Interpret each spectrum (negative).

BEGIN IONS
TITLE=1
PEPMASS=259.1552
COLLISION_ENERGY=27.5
57.0345 9 C3H5O-
58.0409 2
69.0345 25 C4H5O-
83.0614 6
85.0771 3
87.0451 2
127.1127 2
131.0502 5 C9H7O-
146.0612 4
171.1026 50 C9H15O3- (C4H8O2 lost)
217.1345 54
218.1376 1
242.1297 4
259.1550 100 C13H23O5- (precursor)
END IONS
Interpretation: C13H23O5-; most likely C13H24O5 as [M-H]-. No structure assigned.

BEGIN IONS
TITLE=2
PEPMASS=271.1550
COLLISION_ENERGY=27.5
58.0059 5
59.0137 31 C2H3O2-
97.0658 12 C6H9O-
108.0215 6 C6H4O2-•
111.0816 29 C7H11O-
113.0609 10 C6H9O2-
135.0817 7 C9H11O-
139.0763 8 C8H11O2-
141.0557 10 C7H9O3-
155.0712 11 C8H11O3-
241.0503 7
253.1452 7 C14H21O4- (H2O lost)
256.0722 5
271.1549 100 C14H23O5- (precursor)
END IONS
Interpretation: Tentatively the lipid FA 14:2;O3 (C14H24O5, [M-H]-).

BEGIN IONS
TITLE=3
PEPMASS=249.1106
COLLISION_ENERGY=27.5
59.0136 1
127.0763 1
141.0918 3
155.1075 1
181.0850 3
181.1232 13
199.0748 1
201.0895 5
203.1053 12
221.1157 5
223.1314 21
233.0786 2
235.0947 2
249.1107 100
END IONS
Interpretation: Neutral losses: CO to 221.1157, CH2O2 to 203.1053. Small ions: 155.1075 C9H15O2-, 141.0918 C8H13O2-, 59.0136 C2H3O2-. No formula scored well. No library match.

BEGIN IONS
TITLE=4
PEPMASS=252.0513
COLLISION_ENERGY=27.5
71.0138 6 C3H3O2-
88.0404 3
93.0346 16 C6H5O- from *c1ccccc1O
115.0037 12 C4H3O4- from *C(CC(=O)O)C(=O)O
118.0299 14 C7H4NO-
132.0302 3
135.0453 3
136.0404 100 C7H6NO2- from *NC(=O)c1ccccc1O
137.0245 7 C7H5O3-
164.0714 7 C9H10NO2- (C2O4 lost)
208.0617 7 C10H10NO4- (CO2 lost)
209.0277 6
234.0405 2
252.0511 32 C11H10NO6- (precursor)
END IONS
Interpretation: Likely N-Salicyloylaspartic acid, O=C(O)CC(NC(=O)c1ccccc1O)C(=O)O (C11H11NO6, [M-H]-). Class: Carboxylic acids and derivatives.
Candidates for C11H11NO6 [M-H]-, with the chance of each: N-Salicyloylaspartic acid, O=C(O)CC(NC(=O)c1ccccc1O)C(=O)O: 0.74; something else: 0.26

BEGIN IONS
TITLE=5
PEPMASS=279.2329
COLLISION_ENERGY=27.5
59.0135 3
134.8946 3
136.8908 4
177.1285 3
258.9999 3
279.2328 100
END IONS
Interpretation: Ion formula probably C18H31O2-.

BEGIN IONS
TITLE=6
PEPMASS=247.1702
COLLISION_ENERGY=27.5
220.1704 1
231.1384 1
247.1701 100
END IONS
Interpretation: C16H23O2-; most likely C16H24O2 as [M-H]-. No structure assigned.

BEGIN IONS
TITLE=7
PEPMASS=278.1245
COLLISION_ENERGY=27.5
59.0138 84 C2H3O2-
63.9123 15
71.0138 46 C3H3O2-
73.0294 19 C3H5O2-
85.0293 26 C4H5O2-
101.0245 38 C4H5O3-
101.0430 56
113.0247 23 C5H5O3-
121.0289 17 C7H5O2-
132.0301 61 C4H6NO4-
134.8946 47
149.0643 100
161.0463 20 C6H9O5-
241.7943 23
END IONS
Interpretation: Ion formula probably C11H20NO7-.
Candidates for C11H21NO7 [M-H]-, with the chance of each: CC1(C)CONC1OC1OC(CO)C(O)C(O)C1O: 0.13; something else: 0.87

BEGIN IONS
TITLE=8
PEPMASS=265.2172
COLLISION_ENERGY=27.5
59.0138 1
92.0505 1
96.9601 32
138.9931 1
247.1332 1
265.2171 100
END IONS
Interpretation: Ion formula probably C17H29O2-.

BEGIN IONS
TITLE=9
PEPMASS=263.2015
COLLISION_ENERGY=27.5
59.0138 3 C2H3O2-
153.0320 1
227.0498 1
245.1921 1 C17H25O- (H2O lost)
263.2015 100 C17H27O2- (precursor)
END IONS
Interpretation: C17H27O2-; most likely C17H28O2 as [M-H]-. No structure assigned.
Candidates for C17H28O2 [M-H]-, with the chance of each: 3-ethenyl-3,7,11-trimethyldodeca-6,10-dienoic acid, C=CC(C)(CCC=C(C)CCC=C(C)C)CC(=O)O: 0.06; 5,9,13-trimethyltetradeca-4,8,12-trienoic acid, CC(C)=CCCC(C)=CCCC(C)=CCCC(=O)O: 0.04; something else: 0.90

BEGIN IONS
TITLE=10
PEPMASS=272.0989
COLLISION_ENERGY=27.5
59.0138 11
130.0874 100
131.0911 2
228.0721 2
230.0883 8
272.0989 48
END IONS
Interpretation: Candidate ion formulas, none certain: C8H18NO9- (86% of fragment height). If C8H18NO9-: peaks explained: 230.0883 C6H16NO8-, 130.0874 C6H12NO2-, 59.0138 C2H3O2-. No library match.

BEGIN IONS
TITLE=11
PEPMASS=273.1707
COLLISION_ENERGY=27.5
59.0138 19 C2H3O2-
71.0138 13 C3H3O2-
71.0502 5 C4H7O-
83.0503 5 C5H7O-
99.0816 9 C6H11O-
111.0816 13 C7H11O-
116.9286 4
129.0922 7 C7H13O2-
155.0714 20 C8H11O3-
173.0818 3 C8H13O4-
237.1497 4 C14H21O3- (2 H2O lost)
255.1139 4
255.1601 6 C14H23O4- (H2O lost)
273.1707 100 C14H25O5- (precursor)
END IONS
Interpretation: Tentatively the lipid FA 14:1;O3 (C14H26O5, [M-H]-).

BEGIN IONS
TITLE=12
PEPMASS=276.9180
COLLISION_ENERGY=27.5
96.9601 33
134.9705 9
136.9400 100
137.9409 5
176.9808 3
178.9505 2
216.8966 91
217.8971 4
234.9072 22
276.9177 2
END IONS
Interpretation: Reads as inorganic or metal-containing ion.

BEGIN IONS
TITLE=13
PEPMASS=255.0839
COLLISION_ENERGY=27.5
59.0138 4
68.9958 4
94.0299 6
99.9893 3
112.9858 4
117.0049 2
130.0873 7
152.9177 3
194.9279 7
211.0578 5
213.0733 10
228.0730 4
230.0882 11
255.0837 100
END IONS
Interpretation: Neutral losses: HCN to 228.0730, C2H2O to 213.0733. Small ions: 59.0138 C2H3O2-. No formula scored well. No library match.

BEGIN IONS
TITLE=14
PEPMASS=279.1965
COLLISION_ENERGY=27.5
59.0137 7 C2H3O2-
69.0510 16
107.0866 15 C8H11-
134.8951 7
136.8915 3
171.1026 48 C9H15O3-
183.1391 4
217.1959 7 C16H25- (CH2O3 lost)
221.1547 9 C14H21O2- (C3H6O lost)
235.1697 17 C15H23O2- (C2H4O lost)
243.7898 7
261.1858 100 C17H25O2- (H2O lost)
262.1890 6
279.1963 70 C17H27O3- (precursor)
END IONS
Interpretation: Tentatively the lipid FA 17:3;O (C17H28O3, [M-H]-).

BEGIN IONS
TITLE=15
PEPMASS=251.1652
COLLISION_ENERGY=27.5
59.0137 3 C2H3O2-
69.0344 2 C4H5O-
91.0188 2
119.0130 1
135.0090 2
142.0547 1
153.1280 1 C10H17O- (C5H6O2 lost)
163.0038 2
195.1390 9 C12H19O2- (C3H4O lost)
207.1391 2 C13H19O2- (C2H4O lost)
207.1759 6 C14H23O- (CO2 lost)
223.1705 22 C14H23O2- (CO lost)
233.1547 15 C15H21O2- (H2O lost)
251.1657 100 C15H23O3- (precursor)
END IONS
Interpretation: Tentatively the lipid FA 15:3;O (C15H24O3, [M-H]-).

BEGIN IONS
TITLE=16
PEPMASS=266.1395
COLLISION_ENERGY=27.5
51.0203 16
51.9512 16
57.0344 22 C3H5O-
223.1334 100 C13H19O3- (HNCO lost)
249.1488 48
END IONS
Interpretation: Ion formula probably C14H20NO4-.

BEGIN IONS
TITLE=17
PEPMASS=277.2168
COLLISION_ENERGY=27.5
59.0138 2 C2H3O2-
71.0139 1 C3H3O2-
277.2170 100 C18H29O2- (precursor)
END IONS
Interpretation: Composition C18H29O2-; not identified further. Class: Fatty Acyls.

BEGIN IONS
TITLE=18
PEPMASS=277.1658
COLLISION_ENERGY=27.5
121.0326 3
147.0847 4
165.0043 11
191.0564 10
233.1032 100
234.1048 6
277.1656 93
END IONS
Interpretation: Candidate ion formulas, none certain: C13H25O6- (56% of fragment height). Top candidate: [M-H]- of C13H26O6. If C13H25O6-: peaks explained: 233.1032 C10H17O6-, 191.0564 C7H11O6-. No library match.

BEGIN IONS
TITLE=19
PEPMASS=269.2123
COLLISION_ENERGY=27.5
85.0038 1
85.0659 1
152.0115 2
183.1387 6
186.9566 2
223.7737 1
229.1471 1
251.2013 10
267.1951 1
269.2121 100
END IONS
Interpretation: Neutral losses: H2O to 251.2013. Small ions: 85.0659 C5H9O-. No formula scored well. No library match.

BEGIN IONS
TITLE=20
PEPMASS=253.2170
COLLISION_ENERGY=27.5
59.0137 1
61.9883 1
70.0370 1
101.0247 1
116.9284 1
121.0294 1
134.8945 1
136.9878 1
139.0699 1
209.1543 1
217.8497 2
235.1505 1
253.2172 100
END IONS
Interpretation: Small ions: 59.0137 C2H3O2-. No formula scored well. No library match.

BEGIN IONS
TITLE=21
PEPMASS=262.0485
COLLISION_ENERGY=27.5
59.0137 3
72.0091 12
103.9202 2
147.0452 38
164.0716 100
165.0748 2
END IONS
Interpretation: Neutral losses: H3PO4 to 164.0716. Candidate ion formulas, none certain: C9H13NO6P- (84% of fragment height); C10H13ClNO5- (84% of fragment height). Top candidate: [M-H]- of C9H14NO6P. If C9H13NO6P-: main product ions: 164.0716 C9H10NO2-, 72.0091 C2H2NO2-. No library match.

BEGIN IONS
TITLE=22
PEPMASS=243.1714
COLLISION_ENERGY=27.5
57.0344 1
59.0138 4 C2H3O2-
87.0452 1
101.0244 6 C4H5O3-
114.0925 1
129.1034 4 C6H13N2O-
130.0875 40 C6H12NO2-
137.0970 1
145.0144 8
163.1131 1
199.0972 2
199.1816 22 C11H23N2O- (CO2 lost)
200.1856 1
243.1714 100 C12H23N2O3- (precursor)
END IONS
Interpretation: C12H23N2O3-; most likely C12H24N2O3 as [M-H]-. No structure assigned. Class: Carboxylic acids and derivatives.
Candidates for C12H24N2O3 [M-H]-, with the chance of each: Leucylleucine, CC(C)CC(N)C(=O)NC(CC(C)C)C(=O)O: 0.30; H-Leu-Ile-OH, CCC(C)C(NC(=O)C(N)CC(C)C)C(=O)O: 0.13; H-Ile-Leu-OH, CCC(C)C(N)C(=O)NC(CC(C)C)C(=O)O: 0.05; Isoleucylisoleucine, CCC(C)C(N)C(=O)NC(C(=O)O)C(C)CC: 0.04; something else: 0.48

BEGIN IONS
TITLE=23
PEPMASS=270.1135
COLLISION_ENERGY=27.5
135.0452 3
147.0325 3
162.0560 100 C9H8NO2-
163.0595 3
174.0171 2
270.1135 9 C16H16NO3- (precursor)
END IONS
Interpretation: Tentatively Higenamine, Oc1ccc(CC2NCCc3cc(O)c(O)cc32)cc1 (C16H17NO3, [M-H]-).
Candidates for C16H17NO3 [M-H]-, with the chance of each: Higenamine, Oc1ccc(CC2NCCc3cc(O)c(O)cc32)cc1: 0.61; Oc1cccc(CC2NCCc3cc(O)c(O)cc32)c1: 0.03; something else: 0.36

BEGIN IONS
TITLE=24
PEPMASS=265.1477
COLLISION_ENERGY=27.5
79.9573 2
96.9601 100 HO4S-
265.1477 93 C12H25O4S- (precursor)
END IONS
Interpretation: [M-H]- of C12H26O4S; probably Dodecyl sulfate, CCCCCCCCCCCCOS(=O)(=O)O or a near isomer. Class: Organic sulfuric acids and derivatives.
Candidates for C12H26O4S [M-H]-, with the chance of each: Dodecyl sulfate, CCCCCCCCCCCCOS(=O)(=O)O: 0.71; something else: 0.29

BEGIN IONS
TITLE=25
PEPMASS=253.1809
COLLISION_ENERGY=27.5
59.0138 7 C2H3O2-
83.0502 1
89.0241 1
125.0969 1 C8H13O-
171.1027 29 C9H15O3- (C6H10 lost)
180.8604 1
191.1803 1
195.1393 4 C12H19O2- (C3H6O lost)
209.1536 1
224.1323 1
235.1703 37 C15H23O2- (H2O lost)
253.1808 100 C15H25O3- (precursor)
END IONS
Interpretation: C15H25O3-; most likely C15H26O3 as [M-H]-. No structure assigned. Class: Fatty Acyls.

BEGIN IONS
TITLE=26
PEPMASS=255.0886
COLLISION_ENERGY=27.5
144.0815 1 C10H10N-
184.0878 1 C11H10N3- (C2HNO2 lost)
194.9279 1
196.0753 1
197.0594 6 C11H7N3O-•
211.0980 1
212.0829 8 C12H10N3O- (HNCO lost)
222.0170 1
237.0409 1
240.0652 14 C12H8N4O2-•
241.0682 1
255.0887 100 C13H11N4O2- (precursor)
END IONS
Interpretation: Likely Lumiflavin, Cc1cc2nc3c(O)nc(=O)nc-3n(C)c2cc1C (C13H12N4O2, [M-H]-). Class: Pteridines and derivatives.
Candidates for C13H12N4O2 [M-H]-, with the chance of each: Lumiflavin, Cc1cc2nc3c(O)nc(=O)nc-3n(C)c2cc1C: 0.74; 1,7,8-trimethylbenzo[g]pteridine-2,4-dione, Cc1cc2nc3c(=O)[nH]c(=O)n(C)c3nc2cc1C: 0.06; something else: 0.20

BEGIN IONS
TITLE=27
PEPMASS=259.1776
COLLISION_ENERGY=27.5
59.0138 100 C2H3O2-
128.0358 2
130.0874 18 C6H12NO2-
197.1294 4
241.1190 8
END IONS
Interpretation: Ion formula probably C11H23N4O3-.

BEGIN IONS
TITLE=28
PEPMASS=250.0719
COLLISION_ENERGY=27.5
59.0139 3
71.0139 7 C3H3O2-
88.0404 81 C3H6NO2-
91.0553 5 C7H7- from *Cc1ccccc1
114.0197 5 C4H4NO3-
115.0038 13 C4H3O4- from *C(CC(=O)O)C(=O)O
130.9438 3
132.0303 100 C4H6NO4- from *NC(CC(=O)O)C(=O)O
134.0611 2
135.0453 5 C8H7O2-
206.0817 3
207.9679 2
250.0721 25 C12H12NO5- (precursor)
END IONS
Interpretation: Likely Phenylacetylaspartic acid, O=C(O)CC(NC(=O)Cc1ccccc1)C(=O)O (C12H13NO5, [M-H]-). Class: Carboxylic acids and derivatives.
Candidates for C12H13NO5 [M-H]-, with the chance of each: Phenylacetylaspartic acid, O=C(O)CC(NC(=O)Cc1ccccc1)C(=O)O: 0.85; something else: 0.15

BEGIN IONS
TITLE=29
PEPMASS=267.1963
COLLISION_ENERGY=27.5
83.0502 1 C5H7O-
99.0816 2 C6H11O-
165.1284 3 C11H17O-
167.1075 1 C10H15O2-
223.2056 1
249.1863 1 C16H25O2- (H2O lost)
267.1964 100 C16H27O3- (precursor)
END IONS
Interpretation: Tentatively the lipid FA 16:2;O (C16H28O3, [M-H]-).

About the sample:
Study organism: Rostellularia procumbens
Instrument: Q Exactive
Title: Reference metabolome of Rostellularia procumbens, several tissues, redundant spectra removed
